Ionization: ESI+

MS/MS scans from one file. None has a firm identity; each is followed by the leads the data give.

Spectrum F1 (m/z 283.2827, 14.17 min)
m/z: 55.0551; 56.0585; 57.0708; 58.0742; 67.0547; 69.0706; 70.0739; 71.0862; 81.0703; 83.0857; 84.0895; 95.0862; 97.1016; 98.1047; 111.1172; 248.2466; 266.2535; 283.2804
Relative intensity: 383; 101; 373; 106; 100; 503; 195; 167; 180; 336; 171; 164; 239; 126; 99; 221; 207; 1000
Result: Losses from the precursor: H2O + NH3 to 248.2466. Fragments with one fitting formula: 83.0857 C6H11+, 81.0703 C6H9+, 71.0862 C5H11+, 69.0706 C5H9+, 67.0547 C5H7+.

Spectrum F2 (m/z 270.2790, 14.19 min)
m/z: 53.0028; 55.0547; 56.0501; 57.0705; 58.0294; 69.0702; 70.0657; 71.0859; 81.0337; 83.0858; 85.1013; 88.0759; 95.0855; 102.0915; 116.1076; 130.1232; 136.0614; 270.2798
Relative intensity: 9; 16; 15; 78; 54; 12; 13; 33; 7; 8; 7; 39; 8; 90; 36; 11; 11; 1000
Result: Peaks explained: 102.0915 C5H12NO+, 58.0294 C2H4NO+, 57.0705 C4H9+. Tentatively Heptadecanamide, CCCCCCCCCCCCCCCCC(N)=O or a related isomer (C17H35NO, [M+H]+). Confidence 0.54.
Ranked candidates for C17H35NO [M+H]+: Heptadecanamide, CCCCCCCCCCCCCCCCC(N)=O (0.54); none of these (0.46)

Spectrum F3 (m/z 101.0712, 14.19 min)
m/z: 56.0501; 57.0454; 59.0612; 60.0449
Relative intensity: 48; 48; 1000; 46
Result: Assigned ions: 60.0449 C2H6NO+, 59.0612 C2H7N2+, 57.0454 C2H5N2+, 56.0501 C3H6N+. Ion C4H9N2O+, likely [M+H]+ of C4H8N2O; structure open. Confidence 0.82.
Ranked candidates for C4H8N2O [M+H]+: N-(1-aminoethylidene)acetamide, CC(=O)N=C(C)N (0.20); N-(methyliminomethyl)acetamide, CN=CNC(C)=O (0.05); none of these (0.75)

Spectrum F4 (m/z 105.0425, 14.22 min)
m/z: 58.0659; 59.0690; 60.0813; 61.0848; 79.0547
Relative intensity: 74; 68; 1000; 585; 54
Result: No annotation.

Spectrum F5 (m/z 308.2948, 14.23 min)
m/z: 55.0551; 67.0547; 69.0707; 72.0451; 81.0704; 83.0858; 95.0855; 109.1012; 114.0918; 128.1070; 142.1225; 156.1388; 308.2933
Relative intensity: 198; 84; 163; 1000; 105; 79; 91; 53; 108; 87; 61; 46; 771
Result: Tentative formulas, best first: C20H38NO+, score 0.72. If right, neutral C20H37NO, [M+H]+. Fragments with one fitting formula: 128.1070 C7H14NO+, 114.0918 C6H12NO+, 109.1012 C8H13+, 95.0855 C7H11+, 83.0858 C6H11+, 81.0704 C6H9+, 72.0451 C3H6NO+, 67.0547 C5H7+.

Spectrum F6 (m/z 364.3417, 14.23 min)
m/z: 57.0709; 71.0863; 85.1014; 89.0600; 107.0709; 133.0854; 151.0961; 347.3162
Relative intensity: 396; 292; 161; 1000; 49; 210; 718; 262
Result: Fragments: 151.0961 C6H15O4+, 57.0709 C4H9+. Tentatively 2-[2-(2-tetradecoxyethoxy)ethoxy]ethanol, CCCCCCCCCCCCCCOCCOCCOCCO or a related isomer (C20H42O4, [M+NH4]+). Likely class: Organooxygen compounds. Confidence 0.70.
Ranked candidates for C20H42O4 [M+NH4]+: 2-[2-(2-tetradecoxyethoxy)ethoxy]ethanol, CCCCCCCCCCCCCCOCCOCCOCCO (0.70); none of these (0.30)

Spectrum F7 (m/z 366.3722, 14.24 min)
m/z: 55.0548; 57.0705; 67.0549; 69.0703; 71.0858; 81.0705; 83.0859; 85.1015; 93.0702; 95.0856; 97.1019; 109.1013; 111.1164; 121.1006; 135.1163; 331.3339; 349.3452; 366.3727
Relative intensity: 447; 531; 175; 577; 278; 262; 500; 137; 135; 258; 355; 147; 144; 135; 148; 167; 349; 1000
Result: Fragment formulas: 83.0859 C6H11+, 69.0703 C5H9+, 57.0705 C4H9+, 55.0548 C4H7+. Ion C24H48NO+, likely [M+H]+ of C24H47NO; structure open. Likely class: Fatty Acyls. Confidence 0.95.

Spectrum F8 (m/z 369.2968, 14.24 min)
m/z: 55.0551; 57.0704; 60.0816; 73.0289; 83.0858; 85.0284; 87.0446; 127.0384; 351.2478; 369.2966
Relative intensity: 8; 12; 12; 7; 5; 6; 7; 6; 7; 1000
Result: Tentatively 2-[2-(2-tetradecoxyethoxy)ethoxy]ethanol, CCCCCCCCCCCCCCOCCOCCOCCO or a related isomer (C20H42O4, [M+Na]+). This ion alone may not settle the call. Confidence 0.65.

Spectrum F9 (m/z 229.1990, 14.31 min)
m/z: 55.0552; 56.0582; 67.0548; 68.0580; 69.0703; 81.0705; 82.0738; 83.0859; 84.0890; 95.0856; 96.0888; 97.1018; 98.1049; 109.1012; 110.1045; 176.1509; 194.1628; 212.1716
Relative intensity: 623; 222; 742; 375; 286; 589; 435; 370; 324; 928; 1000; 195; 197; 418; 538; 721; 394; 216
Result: Losses from the precursor: H2O + NH3 to 194.1628. Fragments with one fitting formula: 97.1018 C7H13+, 83.0859 C6H11+, 69.0703 C5H9+.

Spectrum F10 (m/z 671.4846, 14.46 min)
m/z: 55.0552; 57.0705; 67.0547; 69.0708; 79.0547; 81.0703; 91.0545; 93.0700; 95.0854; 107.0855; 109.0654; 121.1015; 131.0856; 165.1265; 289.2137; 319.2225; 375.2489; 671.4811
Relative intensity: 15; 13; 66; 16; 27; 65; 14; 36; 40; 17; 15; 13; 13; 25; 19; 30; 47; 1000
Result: Tentative formulas, best first: C36H67N2O9+, score 0.15. Fragments with one fitting formula: 109.0654 C7H9O+, 107.0855 C8H11+, 95.0854 C7H11+, 93.0700 C7H9+, 91.0545 C7H7+, 81.0703 C6H9+, 79.0547 C6H7+, 67.0547 C5H7+. Commonly read as 91.0545 (benzyl or tropylium), though other structures fit.

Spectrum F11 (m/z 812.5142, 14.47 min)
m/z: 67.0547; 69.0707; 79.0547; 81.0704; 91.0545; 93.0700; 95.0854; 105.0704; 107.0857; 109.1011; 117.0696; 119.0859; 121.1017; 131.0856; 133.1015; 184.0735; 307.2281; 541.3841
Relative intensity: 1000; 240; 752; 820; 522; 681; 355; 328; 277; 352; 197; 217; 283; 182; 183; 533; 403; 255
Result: Fragments with one fitting formula: 109.1011 C8H13+, 105.0704 C8H9+, 95.0854 C7H11+, 93.0700 C7H9+, 91.0545 C7H7+, 81.0704 C6H9+, 79.0547 C6H7+, 67.0547 C5H7+. Commonly read as 91.0545 (benzyl or tropylium), though other structures fit.

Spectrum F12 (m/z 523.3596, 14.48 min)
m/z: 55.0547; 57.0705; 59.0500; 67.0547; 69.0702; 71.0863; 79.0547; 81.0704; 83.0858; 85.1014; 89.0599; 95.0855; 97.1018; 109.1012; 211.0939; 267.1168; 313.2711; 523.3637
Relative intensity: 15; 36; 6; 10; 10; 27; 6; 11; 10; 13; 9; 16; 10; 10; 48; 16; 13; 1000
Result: Main product ions: 211.0939 C9H16NaO4+, 57.0705 C4H9+. Tentative composition C28H52NaO7+.

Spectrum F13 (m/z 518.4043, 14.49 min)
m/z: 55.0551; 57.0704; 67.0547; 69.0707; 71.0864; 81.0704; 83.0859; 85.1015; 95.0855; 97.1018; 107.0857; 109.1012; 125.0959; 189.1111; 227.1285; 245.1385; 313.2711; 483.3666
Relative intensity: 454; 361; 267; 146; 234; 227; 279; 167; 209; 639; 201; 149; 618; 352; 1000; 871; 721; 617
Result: Main product ions: 245.1385 C12H21O5+, 227.1285 C12H19O4+, 125.0959 C8H13O+, 97.1018 C7H13+. Tentative composition C28H56NO7+.

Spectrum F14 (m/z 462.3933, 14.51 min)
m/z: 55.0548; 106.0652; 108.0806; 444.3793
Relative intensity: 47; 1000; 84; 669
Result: Fragments with one fitting formula: 108.0806 C7H10N+, 106.0652 C7H8N+.

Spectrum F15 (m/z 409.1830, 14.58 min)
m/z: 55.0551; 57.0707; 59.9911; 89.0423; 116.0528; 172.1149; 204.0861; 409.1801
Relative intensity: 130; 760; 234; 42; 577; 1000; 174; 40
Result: Tentative composition C19H30NaO8+. The call may need more than this one scan. Much of the strong signal is not assigned to this ion.
